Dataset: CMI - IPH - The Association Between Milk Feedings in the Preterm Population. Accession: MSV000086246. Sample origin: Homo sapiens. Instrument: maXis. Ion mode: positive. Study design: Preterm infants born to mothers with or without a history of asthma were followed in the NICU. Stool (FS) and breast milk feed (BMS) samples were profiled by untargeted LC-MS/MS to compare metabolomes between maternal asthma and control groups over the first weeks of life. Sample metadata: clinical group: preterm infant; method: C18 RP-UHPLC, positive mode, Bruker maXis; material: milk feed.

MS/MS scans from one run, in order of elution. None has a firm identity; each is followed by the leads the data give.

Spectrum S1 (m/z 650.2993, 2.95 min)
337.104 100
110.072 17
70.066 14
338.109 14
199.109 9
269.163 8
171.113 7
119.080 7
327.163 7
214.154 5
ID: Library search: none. Formula: undetermined. By mass alone: 110.072 C5H8N3+, 70.066 C4H8N+. Often a marker: 110.072 (histidine immonium); isomers are possible.

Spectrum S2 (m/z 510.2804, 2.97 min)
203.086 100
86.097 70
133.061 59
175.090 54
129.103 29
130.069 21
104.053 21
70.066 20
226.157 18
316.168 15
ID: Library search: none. Formula: undetermined. By mass alone: 129.103 C6H13N2O+, 70.066 C4H8N+. Often a marker: 70.066 (proline immonium); isomers are possible.

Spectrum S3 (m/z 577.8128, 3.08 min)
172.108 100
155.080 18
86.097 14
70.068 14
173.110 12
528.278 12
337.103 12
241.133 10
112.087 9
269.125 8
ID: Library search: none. Formula: undetermined. By mass alone: 172.108 C7H14N3O2+, 112.087 C5H10N3+, 86.097 C5H12N+.

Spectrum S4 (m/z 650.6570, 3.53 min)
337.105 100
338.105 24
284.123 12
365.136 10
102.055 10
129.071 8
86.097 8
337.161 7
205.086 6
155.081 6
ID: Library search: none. Formula: undetermined. By mass alone: 129.071 C10H9+, 102.055 C4H8NO2+, 86.097 C5H12N+.

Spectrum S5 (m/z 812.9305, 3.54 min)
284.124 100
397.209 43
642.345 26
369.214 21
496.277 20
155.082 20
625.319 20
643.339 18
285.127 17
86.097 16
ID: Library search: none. Formula: undetermined. By mass alone: 155.082 C7H11N2O2+.

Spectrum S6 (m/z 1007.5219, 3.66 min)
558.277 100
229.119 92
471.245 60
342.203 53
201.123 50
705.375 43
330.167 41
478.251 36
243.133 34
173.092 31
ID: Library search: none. Formula: undetermined. By mass alone: 173.092 C7H13N2O3+.

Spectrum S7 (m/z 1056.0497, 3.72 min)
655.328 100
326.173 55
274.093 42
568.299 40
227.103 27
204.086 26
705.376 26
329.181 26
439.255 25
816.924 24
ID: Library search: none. Formula: undetermined.

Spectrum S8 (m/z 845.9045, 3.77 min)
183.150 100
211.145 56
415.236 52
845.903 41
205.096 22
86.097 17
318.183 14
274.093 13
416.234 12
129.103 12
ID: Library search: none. Formula: undetermined. By mass alone: 129.103 C6H13N2O+, 86.097 C5H12N+. Often a marker: 86.097 (leucine or isoleucine immonium); isomers are possible.

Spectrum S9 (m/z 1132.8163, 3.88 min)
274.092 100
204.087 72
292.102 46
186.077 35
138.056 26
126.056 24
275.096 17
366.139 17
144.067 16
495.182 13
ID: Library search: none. Formula: undetermined. By mass alone: 138.056 C7H8NO2+, 126.056 C6H8NO2+.

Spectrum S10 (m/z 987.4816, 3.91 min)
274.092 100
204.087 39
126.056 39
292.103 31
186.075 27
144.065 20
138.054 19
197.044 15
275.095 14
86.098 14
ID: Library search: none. Formula: undetermined. By mass alone: 126.056 C6H8NO2+.

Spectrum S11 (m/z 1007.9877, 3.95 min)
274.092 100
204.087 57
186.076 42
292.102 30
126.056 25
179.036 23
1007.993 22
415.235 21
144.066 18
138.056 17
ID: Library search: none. Formula: undetermined. By mass alone: 144.066 C6H10NO3+, 126.056 C6H8NO2+.

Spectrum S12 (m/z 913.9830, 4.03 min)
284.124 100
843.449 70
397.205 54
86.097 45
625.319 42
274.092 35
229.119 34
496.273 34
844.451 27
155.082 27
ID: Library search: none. Formula: undetermined. By mass alone: 155.082 C7H11N2O2+.

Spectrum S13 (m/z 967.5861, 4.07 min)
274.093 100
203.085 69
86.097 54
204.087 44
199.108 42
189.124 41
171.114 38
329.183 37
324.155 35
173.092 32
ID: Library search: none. Formula: undetermined. By mass alone: 171.114 C8H15N2O2+, 86.097 C5H12N+. Often a marker: 86.097 (leucine or isoleucine immonium); isomers are possible.

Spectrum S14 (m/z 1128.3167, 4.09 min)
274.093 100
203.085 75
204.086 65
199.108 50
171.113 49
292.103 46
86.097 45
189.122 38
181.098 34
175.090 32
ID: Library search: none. Formula: undetermined. By mass alone: 171.113 C8H15N2O2+, 86.097 C5H12N+. Often a marker: 86.097 (leucine or isoleucine immonium); isomers are possible.

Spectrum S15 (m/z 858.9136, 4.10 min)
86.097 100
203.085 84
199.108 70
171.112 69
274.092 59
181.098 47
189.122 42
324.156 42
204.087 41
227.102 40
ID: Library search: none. Formula: undetermined. By mass alone: 86.097 C5H12N+. Often a marker: 86.097 (leucine or isoleucine immonium); isomers are possible.

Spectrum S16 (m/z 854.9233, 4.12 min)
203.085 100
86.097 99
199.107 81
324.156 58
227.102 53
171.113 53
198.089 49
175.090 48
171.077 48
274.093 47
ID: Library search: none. Formula: undetermined. By mass alone: 171.113 C8H15N2O2+, 171.077 C7H11N2O3+.

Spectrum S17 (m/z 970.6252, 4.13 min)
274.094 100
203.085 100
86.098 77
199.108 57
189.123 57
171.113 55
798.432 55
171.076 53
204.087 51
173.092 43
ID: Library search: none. Formula: undetermined. By mass alone: 173.092 C7H13N2O3+.

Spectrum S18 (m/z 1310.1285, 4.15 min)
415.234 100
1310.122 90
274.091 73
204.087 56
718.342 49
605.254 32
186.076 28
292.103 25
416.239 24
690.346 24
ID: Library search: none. Formula: undetermined.

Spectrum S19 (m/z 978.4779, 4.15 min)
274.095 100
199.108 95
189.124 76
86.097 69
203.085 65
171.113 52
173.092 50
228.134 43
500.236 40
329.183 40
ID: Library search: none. Formula: undetermined. By mass alone: 171.113 C8H15N2O2+, 86.097 C5H12N+. Often a marker: 86.097 (leucine or isoleucine immonium); isomers are possible.

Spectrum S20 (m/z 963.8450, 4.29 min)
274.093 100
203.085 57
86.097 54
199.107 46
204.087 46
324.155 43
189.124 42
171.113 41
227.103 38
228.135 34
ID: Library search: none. Formula: undetermined.

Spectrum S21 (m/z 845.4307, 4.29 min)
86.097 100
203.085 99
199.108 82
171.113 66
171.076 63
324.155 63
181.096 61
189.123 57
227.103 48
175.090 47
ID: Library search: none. Formula: undetermined. By mass alone: 171.076 C7H11N2O3+, 86.097 C5H12N+. Often a marker: 86.097 (leucine or isoleucine immonium); isomers are possible.

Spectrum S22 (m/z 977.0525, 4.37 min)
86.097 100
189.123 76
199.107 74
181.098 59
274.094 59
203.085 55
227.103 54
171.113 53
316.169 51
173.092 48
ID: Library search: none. Formula: undetermined. By mass alone: 171.113 C8H15N2O2+, 86.097 C5H12N+. Often a marker: 86.097 (leucine or isoleucine immonium); isomers are possible.

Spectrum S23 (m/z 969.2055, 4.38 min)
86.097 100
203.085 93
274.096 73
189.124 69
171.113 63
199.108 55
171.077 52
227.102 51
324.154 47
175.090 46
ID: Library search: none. Formula: undetermined. By mass alone: 171.077 C7H11N2O3+, 86.097 C5H12N+. Often a marker: 86.097 (leucine or isoleucine immonium); isomers are possible.

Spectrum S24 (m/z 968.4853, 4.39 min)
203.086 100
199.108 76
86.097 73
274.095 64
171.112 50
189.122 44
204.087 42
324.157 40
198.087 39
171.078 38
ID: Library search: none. Formula: undetermined.

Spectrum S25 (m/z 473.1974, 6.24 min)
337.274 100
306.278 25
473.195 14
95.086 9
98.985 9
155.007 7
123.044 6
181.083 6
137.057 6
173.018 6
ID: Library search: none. Formula: undetermined. By mass alone: 123.044 C7H7O2+, 95.086 C7H11+.

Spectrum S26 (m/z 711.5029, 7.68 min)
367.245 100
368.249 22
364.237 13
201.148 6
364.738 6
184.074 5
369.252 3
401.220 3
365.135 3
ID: The ion is C38H72NaO10+.

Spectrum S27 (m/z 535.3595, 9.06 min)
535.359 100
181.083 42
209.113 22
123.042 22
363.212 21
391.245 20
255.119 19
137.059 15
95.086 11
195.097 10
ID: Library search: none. Formula: undetermined. By mass alone: 95.086 C7H11+.

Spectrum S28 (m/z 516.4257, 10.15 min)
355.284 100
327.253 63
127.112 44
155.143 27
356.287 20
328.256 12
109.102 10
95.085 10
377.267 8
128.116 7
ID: The ion is C29H58NO6+.

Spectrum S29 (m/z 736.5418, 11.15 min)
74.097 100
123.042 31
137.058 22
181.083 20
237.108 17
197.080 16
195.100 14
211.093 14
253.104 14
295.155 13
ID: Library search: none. Formula: undetermined. By mass alone: 74.097 C4H12N+.
